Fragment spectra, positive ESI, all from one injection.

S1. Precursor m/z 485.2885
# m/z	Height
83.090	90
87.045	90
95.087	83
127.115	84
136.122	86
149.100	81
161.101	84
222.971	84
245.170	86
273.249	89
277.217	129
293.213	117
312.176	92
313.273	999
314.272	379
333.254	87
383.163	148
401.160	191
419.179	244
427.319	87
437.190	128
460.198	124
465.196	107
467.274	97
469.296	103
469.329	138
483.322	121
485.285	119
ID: A weak lead: LPG 16:0, C22H45O9P, [M+H]+. tR 6.1 min.

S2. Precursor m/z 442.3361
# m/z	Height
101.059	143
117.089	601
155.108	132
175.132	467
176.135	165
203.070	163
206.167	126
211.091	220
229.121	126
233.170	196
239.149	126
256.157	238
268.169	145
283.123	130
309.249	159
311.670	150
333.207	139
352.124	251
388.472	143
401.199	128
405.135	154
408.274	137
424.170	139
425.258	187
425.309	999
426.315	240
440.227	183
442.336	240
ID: Precursor loses NH3 to 425.309. By mass alone: 155.108 C9H15O2+. tR 4.4 min.

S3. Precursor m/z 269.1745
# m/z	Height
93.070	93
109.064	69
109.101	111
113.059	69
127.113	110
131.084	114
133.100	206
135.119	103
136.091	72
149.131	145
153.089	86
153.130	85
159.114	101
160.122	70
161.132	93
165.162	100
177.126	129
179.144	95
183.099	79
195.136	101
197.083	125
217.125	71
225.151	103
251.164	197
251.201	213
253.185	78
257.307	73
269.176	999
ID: Composition C15H25O4+; not identified further. tR 5.2 min.

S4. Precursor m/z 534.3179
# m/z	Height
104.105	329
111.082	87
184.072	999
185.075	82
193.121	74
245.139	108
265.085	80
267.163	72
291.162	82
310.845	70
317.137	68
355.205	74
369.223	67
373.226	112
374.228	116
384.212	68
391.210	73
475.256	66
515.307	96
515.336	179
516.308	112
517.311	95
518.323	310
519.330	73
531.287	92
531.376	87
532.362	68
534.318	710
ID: A weak lead: PC 18:2, C26H48NO8P, [M+H]+. tR 5.1 min.
Peak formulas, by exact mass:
- 184.072 C5H15NO4P+
- 245.139 C12H21O5+
- 317.137 C11H26O8P+
- 355.205 C19H32O4P+ (loss of C7H17NO4)
- 374.228 C15H37NO7P+ (loss of C11H12O)
- 384.212 C16H35NO7P+ (loss of C10H14O)
- 516.308 C26H47NO7P+ (loss of H2O)
- 534.318 C26H49NO8P+ precursor

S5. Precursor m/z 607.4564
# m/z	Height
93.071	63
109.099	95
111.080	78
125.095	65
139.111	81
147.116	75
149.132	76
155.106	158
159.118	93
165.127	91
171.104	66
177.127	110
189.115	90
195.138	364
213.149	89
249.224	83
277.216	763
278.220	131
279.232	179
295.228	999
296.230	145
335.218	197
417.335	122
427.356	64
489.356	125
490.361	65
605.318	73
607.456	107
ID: By mass alone: 159.118 C12H15+, 149.132 C11H17+. Tentative formulas, best first: C34H64NaO7+ (93% of fragment height). tR 5.6 min.

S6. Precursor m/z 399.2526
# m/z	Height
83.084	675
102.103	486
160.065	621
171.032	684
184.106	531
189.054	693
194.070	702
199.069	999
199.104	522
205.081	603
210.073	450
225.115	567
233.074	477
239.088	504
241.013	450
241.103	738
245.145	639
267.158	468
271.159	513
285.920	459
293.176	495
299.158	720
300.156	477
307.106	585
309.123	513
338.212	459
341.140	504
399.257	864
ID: Tentative composition C18H40O7P+. The call may need more than this one scan. Some main peaks are unassigned, so the spectrum may be mixed. tR 2.2 min.

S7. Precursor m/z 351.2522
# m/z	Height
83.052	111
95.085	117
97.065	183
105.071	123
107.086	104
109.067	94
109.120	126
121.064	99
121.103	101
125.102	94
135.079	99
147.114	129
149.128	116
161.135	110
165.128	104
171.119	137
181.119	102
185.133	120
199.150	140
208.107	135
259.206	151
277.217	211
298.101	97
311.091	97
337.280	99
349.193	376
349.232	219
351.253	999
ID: Tentative composition C21H35O4+. tR 5.2 min.

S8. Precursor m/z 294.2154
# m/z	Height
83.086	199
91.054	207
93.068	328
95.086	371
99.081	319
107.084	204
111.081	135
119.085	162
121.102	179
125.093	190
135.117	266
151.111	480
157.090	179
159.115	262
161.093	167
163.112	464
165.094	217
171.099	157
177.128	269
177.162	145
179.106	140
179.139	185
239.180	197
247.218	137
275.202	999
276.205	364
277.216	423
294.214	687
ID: Tentative composition C18H29O3+. What was isolated is the M+1 isotope of that ion. tR 5.2 min.

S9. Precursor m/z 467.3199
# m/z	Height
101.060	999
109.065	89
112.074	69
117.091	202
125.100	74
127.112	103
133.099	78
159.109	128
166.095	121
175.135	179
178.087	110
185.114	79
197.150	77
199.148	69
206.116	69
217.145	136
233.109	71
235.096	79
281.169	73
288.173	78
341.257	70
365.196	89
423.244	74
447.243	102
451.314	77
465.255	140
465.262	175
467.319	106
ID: By mass alone: 109.065 C7H9O+. tR 5.1 min.

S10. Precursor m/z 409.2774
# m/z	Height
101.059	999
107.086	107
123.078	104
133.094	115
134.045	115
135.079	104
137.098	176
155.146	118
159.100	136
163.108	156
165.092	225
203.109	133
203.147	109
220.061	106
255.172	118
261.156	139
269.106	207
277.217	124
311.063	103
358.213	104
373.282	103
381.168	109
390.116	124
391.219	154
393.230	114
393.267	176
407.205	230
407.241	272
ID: By mass alone: 165.092 C10H13O2+, 107.086 C8H11+. tR 4.7 min.

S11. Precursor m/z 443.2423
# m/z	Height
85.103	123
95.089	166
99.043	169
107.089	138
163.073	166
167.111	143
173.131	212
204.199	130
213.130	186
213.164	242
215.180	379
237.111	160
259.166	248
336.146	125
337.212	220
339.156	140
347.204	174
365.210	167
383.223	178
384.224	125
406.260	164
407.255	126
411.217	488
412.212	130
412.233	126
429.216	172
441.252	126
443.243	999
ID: Tentative composition C26H35O6+. Some main peaks are unassigned, so the spectrum may be mixed. tR 5.2 min.

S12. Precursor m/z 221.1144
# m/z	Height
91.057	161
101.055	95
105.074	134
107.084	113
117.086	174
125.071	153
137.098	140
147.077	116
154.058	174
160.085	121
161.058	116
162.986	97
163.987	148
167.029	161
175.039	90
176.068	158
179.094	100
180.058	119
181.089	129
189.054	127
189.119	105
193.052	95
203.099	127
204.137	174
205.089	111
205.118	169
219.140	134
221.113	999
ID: Composition C11H18NaO3+; not identified further. Another ion of the same compound would help confirm this. tR 4.3 min.

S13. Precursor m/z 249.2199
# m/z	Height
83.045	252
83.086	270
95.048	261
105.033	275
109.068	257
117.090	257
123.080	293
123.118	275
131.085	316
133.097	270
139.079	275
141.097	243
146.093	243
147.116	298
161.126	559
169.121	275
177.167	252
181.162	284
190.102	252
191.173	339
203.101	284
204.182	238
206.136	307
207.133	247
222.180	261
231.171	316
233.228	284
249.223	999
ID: Tentative composition C17H29O+. A better scan would help confirm this. Some main peaks are unassigned, so the spectrum may be mixed. tR 6.4 min.

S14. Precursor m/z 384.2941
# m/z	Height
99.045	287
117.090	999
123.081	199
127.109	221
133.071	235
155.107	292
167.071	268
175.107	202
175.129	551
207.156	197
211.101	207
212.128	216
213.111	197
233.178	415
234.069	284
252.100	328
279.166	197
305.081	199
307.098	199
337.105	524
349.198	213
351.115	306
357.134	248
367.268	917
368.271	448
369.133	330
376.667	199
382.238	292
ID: Precursor loses NH3 to 367.268. By mass alone: 123.081 C8H11O+. tR 4.0 min.

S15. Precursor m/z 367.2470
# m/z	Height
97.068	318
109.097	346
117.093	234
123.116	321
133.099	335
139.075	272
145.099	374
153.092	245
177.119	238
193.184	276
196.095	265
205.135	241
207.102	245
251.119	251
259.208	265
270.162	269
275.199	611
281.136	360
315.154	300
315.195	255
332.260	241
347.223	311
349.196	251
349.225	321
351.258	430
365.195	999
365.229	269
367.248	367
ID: By mass alone: 153.092 C9H13O2+, 123.116 C9H15+. tR 4.9 min.

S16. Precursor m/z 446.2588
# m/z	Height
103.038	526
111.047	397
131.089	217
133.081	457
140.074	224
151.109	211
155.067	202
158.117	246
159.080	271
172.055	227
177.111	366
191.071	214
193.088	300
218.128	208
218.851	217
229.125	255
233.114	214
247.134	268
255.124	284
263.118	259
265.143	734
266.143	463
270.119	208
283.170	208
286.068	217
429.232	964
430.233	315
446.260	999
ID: Precursor loses NH3 to 429.232. By mass alone: 103.038 C4H7O3+. tR 3.0 min.

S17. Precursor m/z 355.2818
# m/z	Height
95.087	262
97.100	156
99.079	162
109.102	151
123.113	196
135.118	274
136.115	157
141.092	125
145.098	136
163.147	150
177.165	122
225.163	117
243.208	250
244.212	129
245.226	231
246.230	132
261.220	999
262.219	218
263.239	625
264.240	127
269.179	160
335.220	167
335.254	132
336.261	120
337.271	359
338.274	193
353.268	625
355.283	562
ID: Precursor loses H2O to 337.271. By mass alone: 109.102 C8H13+. tR 5.7 min.

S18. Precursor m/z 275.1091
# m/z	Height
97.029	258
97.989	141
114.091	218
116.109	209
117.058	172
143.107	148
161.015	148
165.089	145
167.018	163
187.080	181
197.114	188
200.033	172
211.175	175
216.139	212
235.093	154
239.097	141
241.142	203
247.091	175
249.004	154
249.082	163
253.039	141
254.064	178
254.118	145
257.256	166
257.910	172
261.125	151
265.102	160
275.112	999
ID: By mass alone: 143.107 C8H15O2+, 97.029 C5H5O2+. tR 1.9 min.

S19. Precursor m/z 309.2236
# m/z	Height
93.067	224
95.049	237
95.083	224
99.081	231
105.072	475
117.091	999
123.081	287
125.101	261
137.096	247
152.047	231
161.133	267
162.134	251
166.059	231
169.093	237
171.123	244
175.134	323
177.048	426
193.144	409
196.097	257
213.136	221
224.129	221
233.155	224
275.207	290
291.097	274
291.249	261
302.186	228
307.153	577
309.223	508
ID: By mass alone: 161.133 C12H17+, 123.081 C8H11O+. tR 3.5 min.

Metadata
Listed for the study as a whole: Homo sapiens, environmental samples
Mass spectrometer: maXis
Preparation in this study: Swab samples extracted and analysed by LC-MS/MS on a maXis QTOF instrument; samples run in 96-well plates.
This injection: material: house wall surface
Data set: Amazon skin and environmental samples
Accession: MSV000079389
